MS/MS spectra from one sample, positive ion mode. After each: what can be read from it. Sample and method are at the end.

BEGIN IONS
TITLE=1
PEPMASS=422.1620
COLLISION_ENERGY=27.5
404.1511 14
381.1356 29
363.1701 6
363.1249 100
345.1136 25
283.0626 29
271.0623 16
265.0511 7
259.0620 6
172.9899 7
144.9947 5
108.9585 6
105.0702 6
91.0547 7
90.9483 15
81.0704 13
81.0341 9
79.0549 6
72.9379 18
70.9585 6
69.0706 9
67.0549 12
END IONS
Mass differences fit H2O to 404.1511. Fragments with one fitting formula: 105.0702 C8H9+, 91.0547 C7H7+, 81.0704 C6H9+.

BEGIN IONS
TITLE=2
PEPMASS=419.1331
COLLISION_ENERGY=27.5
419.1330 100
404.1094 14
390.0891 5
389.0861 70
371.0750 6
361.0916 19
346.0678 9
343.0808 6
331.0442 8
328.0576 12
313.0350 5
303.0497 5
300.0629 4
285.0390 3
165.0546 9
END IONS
[M+H]+ of C21H22O9; a weak lead is 7-Hydroxy-3,3',4',5,6,8-hexamethoxyflavone, COc1ccc(-c2oc3c(OC)c(O)c(OC)c(OC)c3c(=O)c2OC)cc1OC or something close to it. Class: Flavonoids. (p = 0.53).
Annotated peaks: 419.1330 C21H23O9+ (precursor); 404.1094 C20H20O9+•; 389.0861 C19H17O9+ (loss of C2H6); 371.0750 C19H15O8+ (loss of C2H8O); 361.0916 C18H17O8+ (loss of C3H6O); 346.0678 C17H14O8+•; 343.0808 C18H15O7+ (loss of C3H8O2); 331.0442 C16H11O8+ (loss of C5H12O); 328.0576 C17H12O7+•; 303.0497 C15H11O7+; 285.0390 C15H9O6+; 165.0546 C9H9O3+
Chance of each structure for C21H22O9 [M+H]+: 0.30 COc1ccc(-c2oc3c(OC)c(OC)c(OC)c(O)c3c(=O)c2OC)cc1OC; 0.07 Natsudaidain, COc1ccc(-c2oc3c(OC)c(OC)c(OC)c(OC)c3c(=O)c2O)cc1OC; 0.05 7-Hydroxy-3,3',4',5,6,8-hexamethoxyflavone, COc1ccc(-c2oc3c(OC)c(O)c(OC)c(OC)c3c(=O)c2OC)cc1OC; 0.03 Gardenin A, COc1cc(-c2cc(=O)c3c(O)c(OC)c(OC)c(OC)c3o2)cc(OC)c1OC; 0.55 something else

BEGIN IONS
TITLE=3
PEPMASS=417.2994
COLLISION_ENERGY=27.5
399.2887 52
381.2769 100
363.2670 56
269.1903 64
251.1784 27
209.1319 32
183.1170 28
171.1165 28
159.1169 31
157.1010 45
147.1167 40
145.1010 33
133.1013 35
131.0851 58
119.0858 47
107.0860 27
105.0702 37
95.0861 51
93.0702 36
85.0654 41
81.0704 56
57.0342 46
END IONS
Mass differences fit H2O to 399.2887, 3 H2O to 363.2670. Fragments with one fitting formula: 171.1165 C13H15+, 159.1169 C12H15+, 157.1010 C12H13+, 147.1167 C11H15+, 145.1010 C11H13+, 133.1013 C10H13+, 131.0851 C10H11+, 119.0858 C9H11+, 107.0860 C8H11+, 105.0702 C8H9+, 95.0861 C7H11+, 93.0702 C7H9+, 81.0704 C6H9+.

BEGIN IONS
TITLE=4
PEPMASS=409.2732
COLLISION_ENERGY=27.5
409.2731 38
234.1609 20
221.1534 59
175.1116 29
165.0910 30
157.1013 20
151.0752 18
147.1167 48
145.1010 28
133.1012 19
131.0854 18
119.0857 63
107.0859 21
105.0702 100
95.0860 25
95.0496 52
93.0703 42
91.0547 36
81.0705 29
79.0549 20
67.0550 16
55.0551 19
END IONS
C27H37O3+; most likely C27H36O3 as [M+H]+. No structure assigned. (p = 0.80).
Annotated peaks: 409.2731 C27H37O3+ (precursor); 234.1609 C15H22O2+•; 221.1534 C14H21O2+; 175.1116 C12H15O+; 165.0910 C10H13O2+; 157.1013 C12H13+; 151.0752 C9H11O2+; 147.1167 C11H15+; 145.1010 C11H13+; 133.1012 C10H13+; 131.0854 C10H11+; 119.0857 C9H11+; 107.0859 C8H11+; 105.0702 C8H9+; 95.0860 C7H11+; 95.0496 C6H7O+; 93.0703 C7H9+; 91.0547 C7H7+; 81.0705 C6H9+; 79.0549 C6H7+; 67.0550 C5H7+; 55.0551 C4H7+
Chance of each structure for C27H36O3 [M+H]+: 0.23 Apo-10'-violaxanthal, CC(C=CC=O)=CC=CC=C(C)C=CC=C(C)C=CC12OC1(C)CC(O)CC2(C)C; 0.05 CC(C=CC=O)=CC=CC=C(C)C=CC=C(C)C1C=C2C(C)(C)CC(O)CC2(C)O1 (in silico); 0.03 CC(=O)CCCC(C)(C)C(=O)C=CC(C)=CC=CC(C)=CC=CC=C(C)C=CC=O; 0.69 something else

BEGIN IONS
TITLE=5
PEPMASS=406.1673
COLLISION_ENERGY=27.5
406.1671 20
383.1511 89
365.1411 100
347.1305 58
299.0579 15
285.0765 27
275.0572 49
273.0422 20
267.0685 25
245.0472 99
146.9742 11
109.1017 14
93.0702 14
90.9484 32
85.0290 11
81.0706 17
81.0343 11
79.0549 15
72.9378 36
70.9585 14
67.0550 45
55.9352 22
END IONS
Fragments with one fitting formula: 109.1017 C8H13+, 93.0702 C7H9+, 85.0290 C4H5O2+.

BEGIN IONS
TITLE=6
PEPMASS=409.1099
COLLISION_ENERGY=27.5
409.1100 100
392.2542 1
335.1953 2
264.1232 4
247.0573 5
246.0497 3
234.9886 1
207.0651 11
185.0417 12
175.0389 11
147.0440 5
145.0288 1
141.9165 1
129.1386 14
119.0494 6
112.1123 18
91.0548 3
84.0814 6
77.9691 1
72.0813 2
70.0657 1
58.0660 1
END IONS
Mass differences fit C6H10O5 to 247.0573. Fragments with one fitting formula: 129.1386 C7H17N2+, 112.1123 C7H14N+, 91.0548 C7H7+, 72.0813 C4H10N+, 70.0657 C4H8N+. Ranked ion formulas (unconfirmed): C15H17N6O8+ (76% of fragment height).

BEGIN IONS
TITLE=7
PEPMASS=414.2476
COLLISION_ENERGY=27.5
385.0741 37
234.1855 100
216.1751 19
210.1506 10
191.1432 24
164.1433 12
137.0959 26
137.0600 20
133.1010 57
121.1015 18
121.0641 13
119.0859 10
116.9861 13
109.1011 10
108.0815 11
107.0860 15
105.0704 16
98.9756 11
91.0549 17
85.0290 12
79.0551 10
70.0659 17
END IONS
Tentative composition C21H36NO7+. (p = 0.55).
Annotated peaks: 234.1855 C15H24NO+; 216.1751 C15H22N+; 191.1432 C13H19O+; 164.1433 C11H18N+; 137.0959 C9H13O+; 137.0600 C8H9O2+; 133.1010 C10H13+; 121.1015 C9H13+; 121.0641 C8H9O+; 119.0859 C9H11+; 109.1011 C8H13+; 108.0815 C7H10N+; 107.0860 C8H11+; 105.0704 C8H9+; 91.0549 C7H7+; 85.0290 C4H5O2+; 79.0551 C6H7+; 70.0659 C4H8N+

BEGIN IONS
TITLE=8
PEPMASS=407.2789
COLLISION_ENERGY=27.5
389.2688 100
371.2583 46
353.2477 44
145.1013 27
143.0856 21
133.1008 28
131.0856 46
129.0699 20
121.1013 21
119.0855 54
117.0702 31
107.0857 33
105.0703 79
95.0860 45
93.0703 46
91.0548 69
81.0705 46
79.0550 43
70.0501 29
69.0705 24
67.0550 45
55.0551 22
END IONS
C24H39O5+; most likely C24H38O5 as [M+H]+. No structure assigned. (p = 0.75).
Annotated peaks: 389.2688 C24H37O4+ (loss of H2O); 371.2583 C24H35O3+ (loss of 2 H2O); 353.2477 C24H33O2+ (loss of 3 H2O); 145.1013 C11H13+; 143.0856 C11H11+; 133.1008 C10H13+; 131.0856 C10H11+; 129.0699 C10H9+; 121.1013 C9H13+; 119.0855 C9H11+; 117.0702 C9H9+; 107.0857 C8H11+; 105.0703 C8H9+; 95.0860 C7H11+; 93.0703 C7H9+; 91.0548 C7H7+; 81.0705 C6H9+; 79.0550 C6H7+; 69.0705 C5H9+; 67.0550 C5H7+; 55.0551 C4H7+

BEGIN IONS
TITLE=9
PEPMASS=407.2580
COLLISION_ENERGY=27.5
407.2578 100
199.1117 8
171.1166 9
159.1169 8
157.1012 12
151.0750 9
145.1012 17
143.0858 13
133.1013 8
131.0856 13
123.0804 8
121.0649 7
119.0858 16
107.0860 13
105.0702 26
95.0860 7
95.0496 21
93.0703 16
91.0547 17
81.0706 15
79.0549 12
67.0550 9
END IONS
Tentative composition C27H35O3+. (p = 0.84).
Annotated peaks: 407.2578 C27H35O3+ (precursor); 199.1117 C14H15O+; 171.1166 C13H15+; 159.1169 C12H15+; 157.1012 C12H13+; 151.0750 C9H11O2+; 145.1012 C11H13+; 143.0858 C11H11+; 133.1013 C10H13+; 131.0856 C10H11+; 123.0804 C8H11O+; 121.0649 C8H9O+; 119.0858 C9H11+; 107.0860 C8H11+; 105.0702 C8H9+; 95.0860 C7H11+; 95.0496 C6H7O+; 93.0703 C7H9+; 91.0547 C7H7+; 81.0706 C6H9+; 79.0549 C6H7+; 67.0550 C5H7+

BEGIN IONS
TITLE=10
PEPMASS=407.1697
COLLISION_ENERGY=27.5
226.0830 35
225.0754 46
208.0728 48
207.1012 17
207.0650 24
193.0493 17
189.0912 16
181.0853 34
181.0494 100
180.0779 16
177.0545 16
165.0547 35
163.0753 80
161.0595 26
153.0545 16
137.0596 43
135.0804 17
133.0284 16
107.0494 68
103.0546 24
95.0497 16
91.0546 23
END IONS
[M+H]+ of C21H26O8; a weak lead is COc1cc(CCCO)ccc1OC(CO)C(=O)c1cc(OC)c(O)c(OC)c1 or something close to it. (p = 0.51).
Annotated peaks: 226.0830 C11H14O5+•; 225.0754 C11H13O5+; 208.0728 C11H12O4+•; 207.1012 C12H15O3+; 207.0650 C11H11O4+; 193.0493 C10H9O4+; 189.0912 C12H13O2+; 181.0853 C10H13O3+; 181.0494 C9H9O4+; 180.0779 C10H12O3+•; 177.0545 C10H9O3+; 165.0547 C9H9O3+; 163.0753 C10H11O2+; 161.0595 C10H9O2+; 153.0545 C8H9O3+; 137.0596 C8H9O2+; 135.0804 C9H11O+; 133.0284 C8H5O2+; 107.0494 C7H7O+; 103.0546 C8H7+; 95.0497 C6H7O+; 91.0546 C7H7+
Chance of each structure for C21H26O8 [M+H]+: 0.38 COc1cc(CCCO)ccc1OC(CO)C(=O)c1cc(OC)c(O)c(OC)c1; 0.62 something else

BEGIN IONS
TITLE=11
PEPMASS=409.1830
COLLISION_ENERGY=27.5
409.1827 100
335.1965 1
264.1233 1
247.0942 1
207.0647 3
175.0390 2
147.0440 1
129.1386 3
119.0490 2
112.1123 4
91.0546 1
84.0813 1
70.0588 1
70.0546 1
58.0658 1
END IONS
Fragments with one fitting formula: 129.1386 C7H17N2+, 112.1123 C7H14N+, 91.0546 C7H7+, 84.0813 C5H10N+. Ranked ion formulas (unconfirmed): C17H25N6O6+ (79% of fragment height).

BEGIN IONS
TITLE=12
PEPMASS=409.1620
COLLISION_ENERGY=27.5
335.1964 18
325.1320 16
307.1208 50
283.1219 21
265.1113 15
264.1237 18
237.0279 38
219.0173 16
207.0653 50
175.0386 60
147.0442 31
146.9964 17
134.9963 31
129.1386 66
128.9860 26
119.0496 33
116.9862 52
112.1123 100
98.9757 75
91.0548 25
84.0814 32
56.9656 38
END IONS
Fragments with one fitting formula: 129.1386 C7H17N2+, 112.1123 C7H14N+, 91.0548 C7H7+.

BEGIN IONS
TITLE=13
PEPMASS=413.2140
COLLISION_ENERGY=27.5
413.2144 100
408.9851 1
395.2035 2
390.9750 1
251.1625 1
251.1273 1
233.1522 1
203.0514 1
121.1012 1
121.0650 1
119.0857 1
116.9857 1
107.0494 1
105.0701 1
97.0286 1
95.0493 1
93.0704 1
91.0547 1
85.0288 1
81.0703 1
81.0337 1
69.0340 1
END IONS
Tentative composition C19H34NaO8+. (p = 0.74).
Annotated peaks: 413.2144 C19H34NaO8+ (precursor); 395.2035 C19H32NaO7+ (loss of H2O); 251.1625 C13H24NaO3+; 121.1012 C9H13+; 121.0650 C8H9O+; 119.0857 C9H11+; 107.0494 C7H7O+; 105.0701 C8H9+; 97.0286 C5H5O2+; 95.0493 C6H7O+; 93.0704 C7H9+; 91.0547 C7H7+; 85.0288 C4H5O2+; 81.0703 C6H9+; 81.0337 C5H5O+; 69.0340 C4H5O+

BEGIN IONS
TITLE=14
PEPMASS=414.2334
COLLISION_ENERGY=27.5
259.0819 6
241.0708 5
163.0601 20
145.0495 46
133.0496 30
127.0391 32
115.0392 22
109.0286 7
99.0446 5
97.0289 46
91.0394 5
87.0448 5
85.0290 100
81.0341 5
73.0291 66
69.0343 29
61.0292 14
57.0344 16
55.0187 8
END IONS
[M+NH4]+ of C17H32O10; a weak lead is hexyl 6-O-pentopyranosylhexopyranoside, CCCCCCOC1OC(COC2OCC(O)C(O)C2O)C(O)C(O)C1O or something close to it. (p = 0.62).
Annotated peaks: 163.0601 C6H11O5+; 145.0495 C6H9O4+; 133.0496 C5H9O4+; 127.0391 C6H7O3+; 115.0392 C5H7O3+; 109.0286 C6H5O2+; 99.0446 C5H7O2+; 97.0289 C5H5O2+; 91.0394 C3H7O3+; 87.0448 C4H7O2+; 85.0290 C4H5O2+; 81.0341 C5H5O+; 73.0291 C3H5O2+; 69.0343 C4H5O+; 61.0292 C2H5O2+; 57.0344 C3H5O+; 55.0187 C3H3O+
Chance of each structure for C17H32O10 [M+NH4]+: 0.62 hexyl 6-O-pentopyranosylhexopyranoside, CCCCCCOC1OC(COC2OCC(O)C(O)C2O)C(O)C(O)C1O; 0.03 1-Hexanol arabinosylglucoside, CCCCCCOC1OC(COC2OC(CO)C(O)C2O)C(O)C(O)C1O; 0.35 something else

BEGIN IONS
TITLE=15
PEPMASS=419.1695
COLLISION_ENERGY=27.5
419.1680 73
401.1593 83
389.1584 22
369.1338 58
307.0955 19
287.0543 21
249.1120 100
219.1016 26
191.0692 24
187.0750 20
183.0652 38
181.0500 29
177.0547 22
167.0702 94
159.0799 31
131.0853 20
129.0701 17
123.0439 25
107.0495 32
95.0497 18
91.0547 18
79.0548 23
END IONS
[M+H]+ of C22H26O8; probably syringaresinol, COc1cc(C2OCC3C(c4cc(OC)c(O)c(OC)c4)OCC23)cc(OC)c1O or a near isomer. (p = 0.74).
Annotated peaks: 419.1680 C22H27O8+ (precursor); 401.1593 C22H25O7+ (loss of H2O); 389.1584 C21H25O7+ (loss of CH2O); 369.1338 C21H21O6+ (loss of CH6O2); 307.0955 C19H15O4+; 287.0543 C15H11O6+; 249.1120 C14H17O4+; 219.1016 C13H15O3+; 187.0750 C12H11O2+; 183.0652 C9H11O4+; 181.0500 C9H9O4+; 177.0547 C10H9O3+; 167.0702 C9H11O3+; 159.0799 C11H11O+; 131.0853 C10H11+; 129.0701 C10H9+; 123.0439 C7H7O2+; 107.0495 C7H7O+; 95.0497 C6H7O+; 91.0547 C7H7+; 79.0548 C6H7+
Chance of each structure: 0.48 syringaresinol, COc1cc(C2OCC3C(c4cc(OC)c(O)c(OC)c4)OCC23)cc(OC)c1O as [M+H]+; 0.04 COc1cc2c(c(OC)c1O)OCC1Cc3cc(OC)c(O)c(OC)c3C2C1CO as [M+H]+; 0.04 COc1cc(C2OC(c3cc(OC)c(O)c(OC)c3)C(CO)C2CO)cc(OC)c1O as [M+H-H2O]+; 0.44 something else
